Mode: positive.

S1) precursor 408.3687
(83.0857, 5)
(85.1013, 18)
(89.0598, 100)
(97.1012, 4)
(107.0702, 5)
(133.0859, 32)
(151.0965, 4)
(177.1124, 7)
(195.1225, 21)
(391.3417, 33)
[M+NH4]+ of C22H46O5; a weak lead is 2-[2-[2-(2-tetradecoxyethoxy)ethoxy]ethoxy]ethanol, CCCCCCCCCCCCCCOCCOCCOCCOCCO or something close to it. Elutes at 7.3 min.
Fragment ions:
- 83.0857 C6H11+
- 85.1013 C6H13+
- 97.1012 C7H13+
- 107.0702 C4H11O3+
- 151.0965 C6H15O4+
- 195.1225 C8H19O5+
- 391.3417 C22H47O5+
Possible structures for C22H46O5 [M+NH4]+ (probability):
- 2-[2-[2-(2-tetradecoxyethoxy)ethoxy]ethoxy]ethanol, CCCCCCCCCCCCCCOCCOCCOCCOCCO, p=0.69
- other, p=0.31

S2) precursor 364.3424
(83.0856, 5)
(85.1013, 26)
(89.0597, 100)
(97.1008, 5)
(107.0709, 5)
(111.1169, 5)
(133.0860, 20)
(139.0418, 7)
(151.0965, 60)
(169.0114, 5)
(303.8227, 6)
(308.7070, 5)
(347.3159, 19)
[M+NH4]+ of C20H42O4; a weak lead is 2-[2-(2-tetradecoxyethoxy)ethoxy]ethanol, CCCCCCCCCCCCCCOCCOCCOCCO or something close to it. Class: Organooxygen compounds. Elutes at 7.3 min.
Fragment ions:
- 83.0856 C6H11+
- 85.1013 C6H13+
- 97.1008 C7H13+
- 107.0709 C4H11O3+
- 111.1169 C8H15+
- 151.0965 C6H15O4+
- 347.3159 C20H43O4+
Possible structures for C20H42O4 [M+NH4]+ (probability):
- 2-[2-(2-tetradecoxyethoxy)ethoxy]ethanol, CCCCCCCCCCCCCCOCCOCCOCCO, p=0.61
- other, p=0.39

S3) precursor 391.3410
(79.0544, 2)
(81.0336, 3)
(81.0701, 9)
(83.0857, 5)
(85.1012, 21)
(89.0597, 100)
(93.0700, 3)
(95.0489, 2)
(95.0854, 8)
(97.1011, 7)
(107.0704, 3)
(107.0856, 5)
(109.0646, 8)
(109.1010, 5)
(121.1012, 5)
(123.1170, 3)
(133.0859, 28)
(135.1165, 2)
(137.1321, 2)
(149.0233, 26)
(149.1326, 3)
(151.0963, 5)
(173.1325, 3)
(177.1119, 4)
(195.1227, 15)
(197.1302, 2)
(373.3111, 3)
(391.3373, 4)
[M+H]+ of C22H46O5; a weak lead is 2-[2-[2-(2-tetradecoxyethoxy)ethoxy]ethoxy]ethanol, CCCCCCCCCCCCCCOCCOCCOCCOCCO or something close to it. Elutes at 7.3 min.
Fragment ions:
- 81.0701 C6H9+
- 83.0857 C6H11+
- 85.1012 C6H13+
- 95.0854 C7H11+
- 97.1011 C7H13+
- 107.0856 C8H11+
- 109.0646 C7H9O+
- 109.1010 C8H13+
- 151.0963 C6H15O4+
- 195.1227 C8H19O5+
- 391.3373 C22H47O5+ precursor
Possible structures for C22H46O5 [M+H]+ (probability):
- 2-[2-[2-(2-tetradecoxyethoxy)ethoxy]ethoxy]ethanol, CCCCCCCCCCCCCCOCCOCCOCCOCCO, p=0.68
- other, p=0.32

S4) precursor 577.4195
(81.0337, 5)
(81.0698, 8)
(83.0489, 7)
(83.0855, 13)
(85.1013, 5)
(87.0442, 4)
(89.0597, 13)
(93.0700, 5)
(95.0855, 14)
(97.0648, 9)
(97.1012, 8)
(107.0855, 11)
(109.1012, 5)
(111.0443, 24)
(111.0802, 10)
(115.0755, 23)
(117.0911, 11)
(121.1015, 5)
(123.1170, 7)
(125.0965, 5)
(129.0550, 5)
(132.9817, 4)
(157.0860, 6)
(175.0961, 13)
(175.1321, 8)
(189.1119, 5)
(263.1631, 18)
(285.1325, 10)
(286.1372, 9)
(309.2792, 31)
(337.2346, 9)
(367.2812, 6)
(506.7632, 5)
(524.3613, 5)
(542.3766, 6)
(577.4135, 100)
Tentative formulas, best first: C33H57N2O6+ (92% of fragment height). Fragments with one fitting formula: 157.0860 C8H13O3+, 129.0550 C6H9O3+, 123.1170 C9H15+, 117.0911 C6H13O2+, 115.0755 C6H11O2+, 111.0802 C7H11O+, 111.0443 C6H7O2+, 109.1012 C8H13+, 107.0855 C8H11+, 97.1012 C7H13+, 97.0648 C6H9O+, 95.0855 C7H11+, 93.0700 C7H9+, 89.0597 C4H9O2+, 87.0442 C4H7O2+, 85.1013 C6H13+, 83.0855 C6H11+, 81.0698 C6H9+, 81.0337 C5H5O+. Commonly read as 89.0597 (polyethylene glycol unit), though other structures fit. Elutes at 7.4 min.

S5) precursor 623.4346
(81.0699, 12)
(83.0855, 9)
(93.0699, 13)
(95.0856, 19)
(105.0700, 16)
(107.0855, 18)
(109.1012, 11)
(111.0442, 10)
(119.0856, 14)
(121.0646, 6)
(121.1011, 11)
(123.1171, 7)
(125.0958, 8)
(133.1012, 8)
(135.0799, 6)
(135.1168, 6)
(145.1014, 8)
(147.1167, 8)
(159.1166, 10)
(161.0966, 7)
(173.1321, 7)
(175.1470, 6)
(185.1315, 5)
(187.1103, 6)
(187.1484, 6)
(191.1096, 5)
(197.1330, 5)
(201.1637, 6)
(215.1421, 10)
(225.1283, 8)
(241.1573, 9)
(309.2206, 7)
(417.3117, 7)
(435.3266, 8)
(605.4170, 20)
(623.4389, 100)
Fragments with one fitting formula: 173.1321 C13H17+, 159.1166 C12H15+, 147.1167 C11H15+, 145.1014 C11H13+, 135.1168 C10H15+, 133.1012 C10H13+, 123.1171 C9H15+, 119.0856 C9H11+, 111.0442 C6H7O2+, 109.1012 C8H13+, 107.0855 C8H11+, 105.0700 C8H9+, 95.0856 C7H11+, 93.0699 C7H9+, 83.0855 C6H11+, 81.0699 C6H9+. Elutes at 7.4 min.

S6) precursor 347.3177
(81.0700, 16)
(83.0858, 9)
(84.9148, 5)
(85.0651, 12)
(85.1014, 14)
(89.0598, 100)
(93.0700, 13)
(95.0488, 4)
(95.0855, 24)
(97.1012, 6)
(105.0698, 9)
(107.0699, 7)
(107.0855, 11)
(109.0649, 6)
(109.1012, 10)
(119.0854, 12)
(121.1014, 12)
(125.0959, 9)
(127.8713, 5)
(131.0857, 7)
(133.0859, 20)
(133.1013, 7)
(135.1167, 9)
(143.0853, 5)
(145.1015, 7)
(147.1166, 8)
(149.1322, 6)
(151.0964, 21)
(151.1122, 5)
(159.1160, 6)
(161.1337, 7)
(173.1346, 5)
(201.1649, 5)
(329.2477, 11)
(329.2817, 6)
Likely formula C20H42O4 ([M+H]+, ion C20H43O4+). This scan alone may not settle the call. Elutes at 7.4 min.
Fragment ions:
- 81.0700 C6H9+
- 83.0858 C6H11+
- 85.0651 C5H9O+
- 85.1014 C6H13+
- 93.0700 C7H9+
- 95.0488 C6H7O+
- 95.0855 C7H11+
- 97.1012 C7H13+
- 105.0698 C8H9+
- 107.0699 C4H11O3+
- 107.0855 C8H11+
- 109.0649 C7H9O+
- 109.1012 C8H13+
- 119.0854 C9H11+
- 133.1013 C10H13+
- 135.1167 C10H15+
- 147.1166 C11H15+
- 149.1322 C11H17+
- 151.0964 C6H15O4+
- 151.1122 C10H15O+
Possible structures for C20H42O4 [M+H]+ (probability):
- 2-[2-(2-tetradecoxyethoxy)ethoxy]ethanol, CCCCCCCCCCCCCCOCCOCCOCCO, p=0.13
- CCCCCCCCCCCCOCCOCC(C)OCC(C)O (in silico), p=0.04
- other, p=0.83

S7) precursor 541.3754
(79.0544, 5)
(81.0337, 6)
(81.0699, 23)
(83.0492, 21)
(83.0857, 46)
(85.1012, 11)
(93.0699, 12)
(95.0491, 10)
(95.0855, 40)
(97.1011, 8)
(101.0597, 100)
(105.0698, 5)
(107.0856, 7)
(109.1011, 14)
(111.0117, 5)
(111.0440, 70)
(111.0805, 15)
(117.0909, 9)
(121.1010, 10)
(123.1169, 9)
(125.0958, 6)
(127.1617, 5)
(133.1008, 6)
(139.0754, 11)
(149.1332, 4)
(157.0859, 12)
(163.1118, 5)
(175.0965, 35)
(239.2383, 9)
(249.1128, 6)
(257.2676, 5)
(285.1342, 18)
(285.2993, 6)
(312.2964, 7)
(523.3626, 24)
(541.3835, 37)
Ion formula probably C30H53O8+. This ion alone may not settle the call. Elutes at 7.4 min.
Fragment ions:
- 79.0544 C6H7+
- 81.0337 C5H5O+
- 81.0699 C6H9+
- 83.0492 C5H7O+
- 83.0857 C6H11+
- 85.1012 C6H13+
- 93.0699 C7H9+
- 95.0491 C6H7O+
- 95.0855 C7H11+
- 97.1011 C7H13+
- 101.0597 C5H9O2+
- 105.0698 C8H9+
- 107.0856 C8H11+
- 109.1011 C8H13+
- 111.0440 C6H7O2+
- 111.0805 C7H11O+
- 117.0909 C6H13O2+
- 123.1169 C9H15+
- 133.1008 C10H13+
- 139.0754 C8H11O2+
- 149.1332 C11H17+
- 157.0859 C8H13O3+
- 163.1118 C11H15O+
- 175.0965 C8H15O4+
- 249.1128 C14H17O4+
- 285.1342 C14H21O6+
- 523.3626 C30H51O7+

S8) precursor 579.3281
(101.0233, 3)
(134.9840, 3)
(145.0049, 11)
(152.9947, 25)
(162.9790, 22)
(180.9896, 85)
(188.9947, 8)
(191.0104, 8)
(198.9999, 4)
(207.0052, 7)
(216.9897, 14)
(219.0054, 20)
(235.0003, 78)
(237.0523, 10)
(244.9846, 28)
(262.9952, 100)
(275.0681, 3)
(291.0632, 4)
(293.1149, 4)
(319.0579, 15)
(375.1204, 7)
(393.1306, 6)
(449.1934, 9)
Ion formula probably C28H52O10P+. Elutes at 7.4 min.
Fragment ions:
- 145.0049 C5H6O3P+
- 152.9947 C3H6O5P+
- 162.9790 C4H4O5P+
- 180.9896 C4H6O6P+
- 188.9947 C6H6O5P+
- 191.0104 C6H8O5P+
- 198.9999 C4H8O7P+
- 207.0052 C6H8O6P+
- 216.9897 C7H6O6P+
- 219.0054 C7H8O6P+
- 235.0003 C7H8O7P+
- 237.0523 C8H14O6P+
- 244.9846 C8H6O7P+
- 262.9952 C8H8O8P+
- 291.0632 C11H16O7P+
- 293.1149 C12H22O6P+
- 393.1306 C16H26O9P+
- 449.1934 C20H34O9P+

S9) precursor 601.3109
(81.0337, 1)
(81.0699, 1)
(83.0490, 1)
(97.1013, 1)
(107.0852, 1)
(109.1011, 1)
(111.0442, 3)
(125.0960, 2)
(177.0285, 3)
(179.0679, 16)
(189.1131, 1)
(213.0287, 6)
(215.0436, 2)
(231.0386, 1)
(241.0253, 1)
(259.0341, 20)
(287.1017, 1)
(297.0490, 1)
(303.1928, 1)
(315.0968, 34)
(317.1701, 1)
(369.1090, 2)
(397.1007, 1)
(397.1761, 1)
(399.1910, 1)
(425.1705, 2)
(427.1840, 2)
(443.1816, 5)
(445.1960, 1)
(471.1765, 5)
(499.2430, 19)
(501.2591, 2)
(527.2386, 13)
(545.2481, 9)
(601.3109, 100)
Likely formula C28H51O10P ([M+Na]+, ion C28H51NaO10P+). This scan alone may not settle the call. Elutes at 7.4 min.
Fragment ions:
- 111.0442 C6H7O2+
- 177.0285 C4H11NaO4P+
- 179.0679 C8H12NaO3+
- 213.0287 C7H11NaO4P+
- 215.0436 C7H13NaO4P+
- 259.0341 C8H13NaO6P+
- 287.1017 C11H21NaO5P+
- 315.0968 C12H21NaO6P+
- 369.1090 C15H23NaO7P+
- 397.1761 C18H31NaO6P+
- 425.1705 C19H31NaO7P+
- 427.1840 C19H33NaO7P+
- 443.1816 C19H33NaO8P+
- 445.1960 C19H35NaO8P+
- 471.1765 C20H33NaO9P+
- 499.2430 C23H41NaO8P+
- 501.2591 C23H43NaO8P+
- 527.2386 C24H41NaO9P+
- 545.2481 C24H43NaO10P+
- 601.3109 C28H51NaO10P+ precursor

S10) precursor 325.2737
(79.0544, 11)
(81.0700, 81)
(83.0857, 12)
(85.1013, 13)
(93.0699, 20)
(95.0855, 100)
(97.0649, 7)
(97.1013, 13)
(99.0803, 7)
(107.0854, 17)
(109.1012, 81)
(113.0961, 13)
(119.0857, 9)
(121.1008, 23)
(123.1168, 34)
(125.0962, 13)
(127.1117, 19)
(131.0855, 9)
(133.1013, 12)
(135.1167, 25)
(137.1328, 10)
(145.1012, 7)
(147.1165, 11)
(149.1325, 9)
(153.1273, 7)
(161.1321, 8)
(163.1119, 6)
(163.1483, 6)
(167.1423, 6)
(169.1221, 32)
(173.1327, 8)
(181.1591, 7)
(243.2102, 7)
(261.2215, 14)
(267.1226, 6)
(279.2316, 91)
Likely formula C20H36O3 ([M+H]+, ion C20H37O3+). Elutes at 7.5 min.
Fragment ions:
- 79.0544 C6H7+
- 81.0700 C6H9+
- 83.0857 C6H11+
- 85.1013 C6H13+
- 93.0699 C7H9+
- 95.0855 C7H11+
- 97.0649 C6H9O+
- 97.1013 C7H13+
- 99.0803 C6H11O+
- 107.0854 C8H11+
- 109.1012 C8H13+
- 113.0961 C7H13O+
- 119.0857 C9H11+
- 123.1168 C9H15+
- 127.1117 C8H15O+
- 131.0855 C10H11+
- 133.1013 C10H13+
- 135.1167 C10H15+
- 137.1328 C10H17+
- 145.1012 C11H13+
- 147.1165 C11H15+
- 149.1325 C11H17+
- 153.1273 C10H17O+
- 161.1321 C12H17+
- 163.1119 C11H15O+
- 163.1483 C12H19+
- 167.1423 C11H19O+
- 169.1221 C10H17O2+
- 173.1327 C13H17+
- 181.1591 C12H21O+
- 243.2102 C18H27+
- 261.2215 C18H29O+
- 279.2316 C18H31O2+

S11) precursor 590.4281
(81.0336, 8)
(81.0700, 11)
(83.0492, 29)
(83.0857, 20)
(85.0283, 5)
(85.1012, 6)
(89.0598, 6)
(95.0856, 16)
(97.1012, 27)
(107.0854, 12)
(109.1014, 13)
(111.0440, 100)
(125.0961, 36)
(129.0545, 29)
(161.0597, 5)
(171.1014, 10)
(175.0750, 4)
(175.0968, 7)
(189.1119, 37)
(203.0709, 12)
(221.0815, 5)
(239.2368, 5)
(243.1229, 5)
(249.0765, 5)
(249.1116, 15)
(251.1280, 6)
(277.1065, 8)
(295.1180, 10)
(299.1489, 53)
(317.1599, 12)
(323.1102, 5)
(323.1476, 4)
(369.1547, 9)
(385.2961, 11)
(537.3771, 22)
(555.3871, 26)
Likely formula C31H56O9 ([M+NH4]+, ion C31H60NO9+). Elutes at 7.5 min.
Fragment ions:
- 81.0336 C5H5O+
- 81.0700 C6H9+
- 83.0492 C5H7O+
- 83.0857 C6H11+
- 85.0283 C4H5O2+
- 85.1012 C6H13+
- 95.0856 C7H11+
- 97.1012 C7H13+
- 107.0854 C8H11+
- 109.1014 C8H13+
- 111.0440 C6H7O2+
- 129.0545 C6H9O3+
- 161.0597 C10H9O2+
- 171.1014 C9H15O3+
- 175.0750 C11H11O2+
- 175.0968 C8H15O4+
- 189.1119 C9H17O4+
- 203.0709 C12H11O3+
- 221.0815 C12H13O4+
- 239.2368 C16H31O+
- 243.1229 C12H19O5+
- 249.0765 C13H13O5+
- 249.1116 C14H17O4+
- 251.1280 C14H19O4+
- 277.1065 C15H17O5+
- 295.1180 C15H19O6+
- 299.1489 C15H23O6+
- 317.1599 C15H25O7+
- 323.1476 C17H23O6+
- 385.2961 C22H41O5+
- 537.3771 C31H53O7+
- 555.3871 C31H55O8+

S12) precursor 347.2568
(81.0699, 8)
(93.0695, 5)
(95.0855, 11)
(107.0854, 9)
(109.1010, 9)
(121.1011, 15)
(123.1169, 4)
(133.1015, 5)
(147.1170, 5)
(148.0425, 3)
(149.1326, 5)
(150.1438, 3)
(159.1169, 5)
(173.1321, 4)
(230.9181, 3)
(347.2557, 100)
Tentative formulas, best first: C22H35O3+ (86% of fragment height). Fragments with one fitting formula: 173.1321 C13H17+, 159.1169 C12H15+, 149.1326 C11H17+, 147.1170 C11H15+, 133.1015 C10H13+, 123.1169 C9H15+, 109.1010 C8H13+, 107.0854 C8H11+, 95.0855 C7H11+, 93.0695 C7H9+, 81.0699 C6H9+. Elutes at 7.6 min.

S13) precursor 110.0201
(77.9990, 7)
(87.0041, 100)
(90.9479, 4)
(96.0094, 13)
Probably not a sample metabolite as such: magnesium adduct ion, MgC2H4N3O+. Elutes at 7.6 min.

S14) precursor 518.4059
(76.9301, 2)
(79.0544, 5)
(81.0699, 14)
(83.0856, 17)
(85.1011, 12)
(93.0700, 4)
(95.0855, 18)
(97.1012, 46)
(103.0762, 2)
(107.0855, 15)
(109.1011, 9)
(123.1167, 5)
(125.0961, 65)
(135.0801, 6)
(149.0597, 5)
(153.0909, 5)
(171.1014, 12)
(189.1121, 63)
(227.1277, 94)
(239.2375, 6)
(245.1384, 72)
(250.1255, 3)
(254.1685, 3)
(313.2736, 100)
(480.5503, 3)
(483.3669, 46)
Ion formula probably C28H56NO7+. Elutes at 7.7 min.
Fragment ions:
- 79.0544 C6H7+
- 81.0699 C6H9+
- 83.0856 C6H11+
- 85.1011 C6H13+
- 95.0855 C7H11+
- 97.1012 C7H13+
- 107.0855 C8H11+
- 109.1011 C8H13+
- 123.1167 C9H15+
- 149.0597 C9H9O2+
- 153.0909 C9H13O2+
- 171.1014 C9H15O3+
- 189.1121 C9H17O4+
- 227.1277 C12H19O4+
- 239.2375 C16H31O+
- 245.1384 C12H21O5+
- 313.2736 C19H37O3+
- 483.3669 C28H51O6+

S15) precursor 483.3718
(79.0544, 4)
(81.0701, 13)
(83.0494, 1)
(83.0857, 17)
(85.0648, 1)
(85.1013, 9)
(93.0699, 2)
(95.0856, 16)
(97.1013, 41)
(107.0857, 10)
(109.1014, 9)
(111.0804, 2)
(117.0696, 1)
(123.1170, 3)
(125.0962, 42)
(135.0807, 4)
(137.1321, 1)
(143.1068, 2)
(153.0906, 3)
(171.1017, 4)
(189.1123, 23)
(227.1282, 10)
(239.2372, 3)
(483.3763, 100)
Fragments with one fitting formula: 171.1017 C9H15O3+, 143.1068 C8H15O2+, 123.1170 C9H15+, 109.1014 C8H13+, 107.0857 C8H11+, 97.1013 C7H13+, 95.0856 C7H11+, 93.0699 C7H9+, 85.1013 C6H13+, 83.0857 C6H11+, 81.0701 C6H9+, 79.0544 C6H7+. Elutes at 7.8 min.

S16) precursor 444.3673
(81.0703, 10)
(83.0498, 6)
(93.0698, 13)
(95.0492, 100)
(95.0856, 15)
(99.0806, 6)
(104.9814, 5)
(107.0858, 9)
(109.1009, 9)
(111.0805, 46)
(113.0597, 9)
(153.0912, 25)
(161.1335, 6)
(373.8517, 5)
Ion formula probably C23H51NNaO5+. This ion alone may not settle the call. Elutes at 7.8 min.
Fragment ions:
- 81.0703 C6H9+
- 83.0498 C5H7O+
- 93.0698 C7H9+
- 95.0492 C6H7O+
- 95.0856 C7H11+
- 99.0806 C6H11O+
- 107.0858 C8H11+
- 109.1009 C8H13+
- 111.0805 C7H11O+
- 113.0597 C6H9O2+
- 153.0912 C9H13O2+
- 161.1335 C12H17+

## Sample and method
Species named by the depositors: Homo sapiens
Acquired on: Q Exactive
Material: surface swab
Extract: ethanol
Setting: house
Data set: Homechem LCMS data
MassIVE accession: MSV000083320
